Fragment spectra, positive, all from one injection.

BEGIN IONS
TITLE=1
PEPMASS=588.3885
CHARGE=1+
165.0909 100 C10H13O2+
148.0603 67 C5H10NO4+
130.0499 31 C5H8NO3+
205.1222 24 C13H17O2+
84.0449 21 C4H6NO+
102.0553 21 C4H8NO2+
441.3351 13 C29H45O3+
81.0704 13 C6H9+
203.1065 13 C13H15O2+
166.0942 12
END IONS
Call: Ion formula probably C34H54NO7+. Retention 5.3 min.

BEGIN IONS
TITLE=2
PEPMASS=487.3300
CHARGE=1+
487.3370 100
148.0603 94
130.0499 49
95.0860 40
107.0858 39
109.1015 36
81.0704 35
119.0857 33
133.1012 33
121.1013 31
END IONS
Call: By mass alone: 130.0499 C5H8NO3+, 119.0857 C9H11+, 109.1015 C8H13+, 107.0858 C8H11+, 95.0860 C7H11+, 81.0704 C6H9+. Formula: undetermined. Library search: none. Retention 5.5 min.

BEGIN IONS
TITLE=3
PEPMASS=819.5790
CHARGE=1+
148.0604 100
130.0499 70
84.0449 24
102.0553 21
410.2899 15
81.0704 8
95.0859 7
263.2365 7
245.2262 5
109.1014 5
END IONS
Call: By mass alone: 130.0499 C5H8NO3+, 109.1014 C8H13+, 102.0553 C4H8NO2+, 95.0859 C7H11+, 84.0449 C4H6NO+, 81.0704 C6H9+. Often a marker: 84.0449 (glutamate or glutamine fragment); isomers are possible. Formula: undetermined. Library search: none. Retention 5.3 min.

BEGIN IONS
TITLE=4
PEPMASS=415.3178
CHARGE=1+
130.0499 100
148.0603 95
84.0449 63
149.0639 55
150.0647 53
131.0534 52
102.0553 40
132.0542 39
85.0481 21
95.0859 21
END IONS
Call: Ion formula probably C27H43O3+. This scan alone may not settle the call. Much of the strong signal is not assigned to this ion. Retention 5.4 min.

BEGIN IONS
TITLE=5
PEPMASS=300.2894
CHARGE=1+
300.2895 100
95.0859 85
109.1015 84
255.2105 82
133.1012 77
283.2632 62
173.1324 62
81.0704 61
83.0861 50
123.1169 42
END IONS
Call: Mass differences fit NH3 to 283.2632. By mass alone: 95.0859 C7H11+, 83.0861 C6H11+, 81.0704 C6H9+. Formula: undetermined. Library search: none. Retention 5.5 min.

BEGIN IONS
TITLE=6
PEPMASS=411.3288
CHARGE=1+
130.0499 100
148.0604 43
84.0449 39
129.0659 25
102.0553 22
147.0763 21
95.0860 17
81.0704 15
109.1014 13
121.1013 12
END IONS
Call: By mass alone: 147.0763 C5H11N2O3+, 130.0499 C5H8NO3+, 129.0659 C5H9N2O2+, 109.1014 C8H13+, 102.0553 C4H8NO2+, 95.0860 C7H11+, 84.0449 C4H6NO+, 81.0704 C6H9+. Often a marker: 84.0449 (glutamate or glutamine fragment); isomers are possible. Formula: undetermined. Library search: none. Retention 5.4 min.

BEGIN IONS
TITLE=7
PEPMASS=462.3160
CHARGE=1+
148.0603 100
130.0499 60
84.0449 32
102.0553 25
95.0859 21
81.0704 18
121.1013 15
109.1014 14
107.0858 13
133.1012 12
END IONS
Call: By mass alone: 130.0499 C5H8NO3+, 109.1014 C8H13+, 107.0858 C8H11+, 102.0553 C4H8NO2+, 95.0859 C7H11+, 84.0449 C4H6NO+, 81.0704 C6H9+. Often a marker: 84.0449 (glutamate or glutamine fragment); isomers are possible. Formula: undetermined. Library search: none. Retention 5.4 min.

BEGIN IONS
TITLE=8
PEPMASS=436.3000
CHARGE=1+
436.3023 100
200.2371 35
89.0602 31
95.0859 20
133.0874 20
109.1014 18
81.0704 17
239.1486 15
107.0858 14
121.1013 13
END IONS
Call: By mass alone: 109.1014 C8H13+, 107.0858 C8H11+, 95.0859 C7H11+, 89.0602 C4H9O2+, 81.0704 C6H9+. Often a marker: 89.0602 (polyethylene glycol unit); isomers are possible. Formula: undetermined. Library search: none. Retention 5.6 min.

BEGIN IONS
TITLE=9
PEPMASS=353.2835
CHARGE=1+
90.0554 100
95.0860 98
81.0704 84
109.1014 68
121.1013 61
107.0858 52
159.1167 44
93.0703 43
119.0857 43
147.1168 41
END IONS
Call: By mass alone: 119.0857 C9H11+, 109.1014 C8H13+, 107.0858 C8H11+, 95.0860 C7H11+, 93.0703 C7H9+, 90.0554 C3H8NO2+, 81.0704 C6H9+. Formula: undetermined. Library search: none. Retention 5.5 min.

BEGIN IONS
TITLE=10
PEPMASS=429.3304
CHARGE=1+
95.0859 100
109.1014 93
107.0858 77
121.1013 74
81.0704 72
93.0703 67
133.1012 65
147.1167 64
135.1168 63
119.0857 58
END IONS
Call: By mass alone: 119.0857 C9H11+, 109.1014 C8H13+, 107.0858 C8H11+, 95.0859 C7H11+, 93.0703 C7H9+, 81.0704 C6H9+. Tentative formulas, best first: C23H45N2O5+ (100% of fragment height). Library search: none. Retention 5.5 min.

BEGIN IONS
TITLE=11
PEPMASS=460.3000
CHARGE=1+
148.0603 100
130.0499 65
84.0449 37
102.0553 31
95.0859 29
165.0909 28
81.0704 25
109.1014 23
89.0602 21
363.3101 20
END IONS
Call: By mass alone: 130.0499 C5H8NO3+, 109.1014 C8H13+, 102.0553 C4H8NO2+, 95.0859 C7H11+, 89.0602 C4H9O2+, 84.0449 C4H6NO+, 81.0704 C6H9+. Often a marker: 89.0602 (polyethylene glycol unit), 84.0449 (glutamate or glutamine fragment); isomers are possible. Formula: undetermined. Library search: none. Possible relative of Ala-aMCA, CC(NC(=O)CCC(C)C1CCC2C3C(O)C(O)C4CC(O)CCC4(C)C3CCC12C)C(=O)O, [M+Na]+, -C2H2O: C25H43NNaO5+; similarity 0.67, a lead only. Retention 5.4 min.

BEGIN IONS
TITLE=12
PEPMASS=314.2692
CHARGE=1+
76.0399 100 C2H6NO2+
187.1116 58
95.0859 30 C7H11+
81.0704 22 C6H9+
109.1014 21 C8H13+
269.1896 17
83.0860 13 C6H11+
273.1263 12
85.1017 12 C6H13+
107.0858 11 C8H11+
END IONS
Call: [M+H]+ of C18H35NO3; a weak lead is N-palmitoylglycine, CCCCCCCCCCCCCCCC(=O)NCC(=O)O or something close to it. Retention 5.5 min.
Possible structures for C18H35NO3 [M+H]+ (probability): N-palmitoylglycine, CCCCCCCCCCCCCCCC(=O)NCC(=O)O, p=0.42; something else, p=0.58

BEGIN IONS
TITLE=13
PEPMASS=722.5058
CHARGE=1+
89.0602 100 C4H9O2+
133.0860 72
291.2314 26 C19H31O2+
87.0446 24 C4H7O2+
722.4979 23 C37H72NO12+ (precursor)
247.2053 22 C17H27O+
177.1122 21 C8H17O4+
85.1017 21 C6H13+
121.0649 18 C8H9O+
147.0805 11 C10H11O+
END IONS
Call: [M+NH4]+ of C37H68O12; a weak lead is CCCCCCCCCc1ccc(OCCOCCOCCOCCOCCOCCOCCOCCOCCOCCOCCO)cc1 or something close to it. Retention 5.4 min.
Possible structures for C37H68O12 [M+NH4]+ (probability): CCCCCCCCCc1ccc(OCCOCCOCCOCCOCCOCCOCCOCCOCCOCCOCCO)cc1, p=0.34; CCCCCCC(C)(C)c1ccc(OCCOCCOCCOCCOCCOCCOCCOCCOCCOCCOCCO)cc1, p=0.09; CCC(C)CCC(CC)c1ccc(OCCOCCOCCOCCOCCOCCOCCOCCOCCOCCOCCO)cc1, p=0.04; something else, p=0.53

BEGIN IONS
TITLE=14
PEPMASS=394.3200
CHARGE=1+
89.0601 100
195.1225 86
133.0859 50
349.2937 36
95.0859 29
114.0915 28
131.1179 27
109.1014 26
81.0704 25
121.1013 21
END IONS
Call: By mass alone: 109.1014 C8H13+, 95.0859 C7H11+, 89.0601 C4H9O2+, 81.0704 C6H9+. Often a marker: 89.0601 (polyethylene glycol unit); isomers are possible. Formula: undetermined. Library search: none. Retention 5.6 min.

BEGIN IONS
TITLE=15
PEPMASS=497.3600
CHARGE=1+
497.3611 100 C30H50NaO4+ (precursor)
148.0603 21
95.0860 12 C7H11+
130.0499 12
109.1014 12 C8H13+
81.0705 11 C6H9+
107.0859 10 C8H11+
121.1013 9
93.0703 8 C7H9+
135.1168 8
END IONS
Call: Ion formula probably C30H50NaO4+. Retention 5.5 min.

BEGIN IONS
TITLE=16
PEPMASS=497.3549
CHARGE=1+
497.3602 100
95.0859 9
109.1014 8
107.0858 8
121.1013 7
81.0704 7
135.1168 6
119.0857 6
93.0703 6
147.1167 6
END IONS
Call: By mass alone: 119.0857 C9H11+, 109.1014 C8H13+, 107.0858 C8H11+, 95.0859 C7H11+, 93.0703 C7H9+, 81.0704 C6H9+. Formula: undetermined. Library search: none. Retention 5.6 min.

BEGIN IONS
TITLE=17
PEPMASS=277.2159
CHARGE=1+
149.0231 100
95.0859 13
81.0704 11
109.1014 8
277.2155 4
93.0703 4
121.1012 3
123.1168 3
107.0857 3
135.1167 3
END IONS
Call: Ion formula C18H29O2+; adduct and structure open. This scan alone may not settle the call. Much of the strong signal is not assigned to this ion. Retention 5.3 min.

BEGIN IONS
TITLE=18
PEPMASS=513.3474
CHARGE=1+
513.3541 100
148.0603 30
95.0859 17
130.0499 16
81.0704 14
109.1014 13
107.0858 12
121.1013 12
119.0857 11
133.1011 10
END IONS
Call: By mass alone: 130.0499 C5H8NO3+, 119.0857 C9H11+, 109.1014 C8H13+, 107.0858 C8H11+, 95.0859 C7H11+, 81.0704 C6H9+. Formula: undetermined. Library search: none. Retention 5.6 min.

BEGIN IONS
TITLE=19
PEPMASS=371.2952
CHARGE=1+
106.0502 100
95.0859 92 C7H11+
81.0704 65 C6H9+
109.1014 62 C8H13+
121.1013 56
107.0858 50 C8H11+
93.0703 46 C7H9+
159.1167 45
353.2901 44
119.0857 41 C9H11+
END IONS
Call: Ion formula C25H39O2+; adduct and structure open. Retention 5.5 min.

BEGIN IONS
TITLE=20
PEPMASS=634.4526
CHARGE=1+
89.0602 100 C4H9O2+
133.0860 78
291.2315 31 C19H31O2+
121.0650 26 C8H9O+
177.1124 26 C8H17O4+
107.0858 24 C8H11+
95.0860 24 C7H11+
109.1015 23 C8H13+
93.0703 22 C7H9+
247.2056 21 C17H27O+
END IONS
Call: Tentatively Nonoxynol-9, CCCCCCCCCc1ccc(OCCOCCOCCOCCOCCOCCOCCOCCOCCO)cc1 (C33H60O10, [M+NH4]+). This scan alone may not settle the call. Retention 5.4 min.
Possible structures for C33H60O10 [M+NH4]+ (probability): Nonoxynol-9, CCCCCCCCCc1ccc(OCCOCCOCCOCCOCCOCCOCCOCCOCCO)cc1, p=0.70; something else, p=0.30

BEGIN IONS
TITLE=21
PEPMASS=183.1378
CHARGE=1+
183.1379 100 C11H19O2+ (precursor)
105.0338 26
113.0599 22 C6H9O2+ (C5H10 lost)
99.0444 12 C5H7O2+ (C6H12 lost)
81.0704 12 C6H9+
95.0859 10 C7H11+ (C4H8O2 lost)
127.0754 8 C7H11O2+ (C4H8 lost)
95.0496 4 C6H7O+ (C5H12O lost)
93.0713 4
97.1016 4 C7H13+ (C4H6O2 lost)
END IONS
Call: C11H19O2+; most likely C11H18O2 as [M+H]+. No structure assigned. Retention 5.4 min.

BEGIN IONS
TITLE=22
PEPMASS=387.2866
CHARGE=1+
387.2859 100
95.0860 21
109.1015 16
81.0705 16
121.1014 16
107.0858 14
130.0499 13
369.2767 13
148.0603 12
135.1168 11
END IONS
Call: Mass differences fit H2O to 369.2767. Tentative formulas, best first: C20H39N2O5+ (96% of fragment height). If right, neutral C20H38N2O5, [M+H]+. Under C20H39N2O5+: fragment formulas: 369.2767 C20H37N2O4+, 148.0603 C5H10NO4+, 130.0499 C5H8NO3+, 109.1015 C8H13+, 107.0858 C8H11+, 95.0860 C7H11+, 81.0705 C6H9+. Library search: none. Retention 5.5 min.

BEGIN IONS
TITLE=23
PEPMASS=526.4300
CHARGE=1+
89.0602 100
133.0860 63
148.0603 47
508.4191 23 C27H58NO7+ (H2O lost)
130.0499 23
509.4118 20
177.1122 18
507.4164 18
95.0860 17 C7H11+
85.1017 17 C6H13+
END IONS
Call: Ion formula C27H60NO8+; adduct and structure open. This scan alone may not settle the call. Retention 5.6 min.

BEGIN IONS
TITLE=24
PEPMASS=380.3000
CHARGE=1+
100.0760 100
89.0602 31 C4H9O2+
195.1226 23 C8H19O5+
95.0859 21 C7H11+
109.1014 19 C8H13+
81.0704 16 C6H9+
133.0875 15
98.0604 14
93.0703 13 C7H9+
335.2848 11
END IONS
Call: Ion formula C19H42NO6+; adduct and structure open. This scan alone may not settle the call. Retention 5.5 min.

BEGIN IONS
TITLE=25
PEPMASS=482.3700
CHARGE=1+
89.0602 100 C4H9O2+
133.0859 54
283.1748 34 C12H27O7+
482.3752 31 C24H52NO8+ (precursor)
81.0704 27 C6H9+
95.0859 27 C7H11+
107.0858 24 C8H11+
177.1122 21 C8H17O4+
109.1014 20 C8H13+
121.1013 20
END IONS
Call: Ion formula probably C24H52NO8+. Retention 5.5 min.
Possible structures for C24H48O8 [M+NH4]+ (probability): CCCCCCCCCCCC(=O)OCCOCCOCCOCCOCCOCCO, p=0.18; something else, p=0.82

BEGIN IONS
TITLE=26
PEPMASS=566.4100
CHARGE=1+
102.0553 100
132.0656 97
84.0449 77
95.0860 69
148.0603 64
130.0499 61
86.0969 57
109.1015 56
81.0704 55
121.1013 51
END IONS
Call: By mass alone: 132.0656 C5H10NO3+, 130.0499 C5H8NO3+, 109.1015 C8H13+, 102.0553 C4H8NO2+, 95.0860 C7H11+, 86.0969 C5H12N+, 84.0449 C4H6NO+, 81.0704 C6H9+. Often a marker: 86.0969 (leucine or isoleucine immonium), 84.0449 (glutamate or glutamine fragment); isomers are possible. Tentative formulas, best first: C29H62NO5P2+ (100% of fragment height). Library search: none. Retention 5.5 min.

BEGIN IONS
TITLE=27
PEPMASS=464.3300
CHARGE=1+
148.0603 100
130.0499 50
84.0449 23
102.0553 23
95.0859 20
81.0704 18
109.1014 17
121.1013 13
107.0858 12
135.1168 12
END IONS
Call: By mass alone: 130.0499 C5H8NO3+, 109.1014 C8H13+, 107.0858 C8H11+, 102.0553 C4H8NO2+, 95.0859 C7H11+, 84.0449 C4H6NO+, 81.0704 C6H9+. Often a marker: 84.0449 (glutamate or glutamine fragment); isomers are possible. Formula: undetermined. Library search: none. Retention 5.6 min.

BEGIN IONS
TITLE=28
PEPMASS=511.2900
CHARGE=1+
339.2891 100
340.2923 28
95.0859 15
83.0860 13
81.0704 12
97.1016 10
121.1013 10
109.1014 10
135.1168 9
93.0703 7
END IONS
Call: By mass alone: 109.1014 C8H13+, 97.1016 C7H13+, 95.0859 C7H11+, 93.0703 C7H9+, 83.0860 C6H11+, 81.0704 C6H9+. Formula: undetermined. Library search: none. Retention 5.4 min.

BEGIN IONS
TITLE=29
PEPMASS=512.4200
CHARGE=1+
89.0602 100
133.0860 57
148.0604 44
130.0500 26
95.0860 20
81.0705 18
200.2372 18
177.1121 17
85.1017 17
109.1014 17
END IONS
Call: By mass alone: 130.0500 C5H8NO3+, 109.1014 C8H13+, 95.0860 C7H11+, 89.0602 C4H9O2+, 85.1017 C6H13+, 81.0705 C6H9+. Often a marker: 89.0602 (polyethylene glycol unit); isomers are possible. Formula: undetermined. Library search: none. Retention 5.5 min.

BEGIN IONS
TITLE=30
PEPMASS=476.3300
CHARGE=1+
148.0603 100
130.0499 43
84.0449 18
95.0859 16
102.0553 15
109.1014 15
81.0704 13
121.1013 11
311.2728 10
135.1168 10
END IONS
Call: By mass alone: 130.0499 C5H8NO3+, 109.1014 C8H13+, 102.0553 C4H8NO2+, 95.0859 C7H11+, 84.0449 C4H6NO+, 81.0704 C6H9+. Often a marker: 84.0449 (glutamate or glutamine fragment); isomers are possible. Formula: undetermined. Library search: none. Retention 5.6 min.

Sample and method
Species named by the depositors: Homo sapiens
Acquired on: Q Exactive
Preparation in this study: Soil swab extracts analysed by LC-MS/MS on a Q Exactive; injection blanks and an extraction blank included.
This injection: material: soil beneath corpse left hip; treatment: corpse decomposition; setting: pine forest; time: 10 days since placement; health: post rupture
Study: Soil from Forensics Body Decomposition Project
